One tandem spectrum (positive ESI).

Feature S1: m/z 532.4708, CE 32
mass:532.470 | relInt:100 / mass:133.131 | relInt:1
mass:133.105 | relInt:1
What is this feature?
The ion is C32H63NNaO3+. Another ion of the same compound would help confirm this. tR 17.7 min.

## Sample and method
Organism or sample type: Homo sapiens
Acquired on: Thermo Q Exactive HF-X Orbitrap
Study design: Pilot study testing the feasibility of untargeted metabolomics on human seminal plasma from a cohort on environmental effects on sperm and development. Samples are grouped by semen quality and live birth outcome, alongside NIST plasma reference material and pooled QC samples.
Clinical group: low semen quality
Material: seminal plasma
Birth outcome: Not-live birth
Run details: seminal quality: LSQ
Study: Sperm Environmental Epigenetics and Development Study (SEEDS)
